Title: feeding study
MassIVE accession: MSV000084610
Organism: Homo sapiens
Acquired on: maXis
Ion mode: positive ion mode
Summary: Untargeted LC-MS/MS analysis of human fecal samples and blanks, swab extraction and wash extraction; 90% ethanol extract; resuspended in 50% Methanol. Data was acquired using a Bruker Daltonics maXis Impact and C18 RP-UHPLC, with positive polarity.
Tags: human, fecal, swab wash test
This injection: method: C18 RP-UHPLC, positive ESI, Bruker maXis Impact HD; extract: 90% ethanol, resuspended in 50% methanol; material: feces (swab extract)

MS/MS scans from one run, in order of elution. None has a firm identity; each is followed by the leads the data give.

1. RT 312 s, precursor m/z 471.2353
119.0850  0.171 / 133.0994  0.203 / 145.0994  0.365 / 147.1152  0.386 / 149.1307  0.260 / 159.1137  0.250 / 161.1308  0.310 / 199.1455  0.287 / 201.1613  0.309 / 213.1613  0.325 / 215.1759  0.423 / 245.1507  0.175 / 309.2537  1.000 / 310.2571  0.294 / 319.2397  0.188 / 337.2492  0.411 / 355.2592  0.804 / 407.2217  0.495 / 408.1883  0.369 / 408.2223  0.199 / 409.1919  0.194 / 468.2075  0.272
Small ions: 119.0850 C9H11+. No formula scored well. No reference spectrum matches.

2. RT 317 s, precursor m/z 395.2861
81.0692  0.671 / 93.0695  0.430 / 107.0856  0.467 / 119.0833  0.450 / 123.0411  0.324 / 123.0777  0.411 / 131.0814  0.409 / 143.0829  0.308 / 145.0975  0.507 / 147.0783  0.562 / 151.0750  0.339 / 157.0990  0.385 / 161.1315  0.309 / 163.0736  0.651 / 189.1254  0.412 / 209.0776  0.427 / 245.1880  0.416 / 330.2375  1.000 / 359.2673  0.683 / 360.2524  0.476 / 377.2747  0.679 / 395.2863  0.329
Precursor loses H2O to 377.2747. Small ions: 145.0975 C6H13N2O2+, 131.0814 C5H11N2O2+, 107.0856 C8H11+, 93.0695 C7H9+, 81.0692 C6H9+. No formula scored well. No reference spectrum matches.

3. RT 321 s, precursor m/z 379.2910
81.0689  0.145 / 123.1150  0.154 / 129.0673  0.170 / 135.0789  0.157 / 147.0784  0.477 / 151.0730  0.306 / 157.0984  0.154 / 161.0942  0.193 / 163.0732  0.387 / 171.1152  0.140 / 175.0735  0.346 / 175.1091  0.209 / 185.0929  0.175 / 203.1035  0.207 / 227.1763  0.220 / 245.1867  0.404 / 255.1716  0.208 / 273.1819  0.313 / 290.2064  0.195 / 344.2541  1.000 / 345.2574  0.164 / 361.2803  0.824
Precursor loses H2O to 361.2803, H2O + NH3 to 344.2541. No formula scored well. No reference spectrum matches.
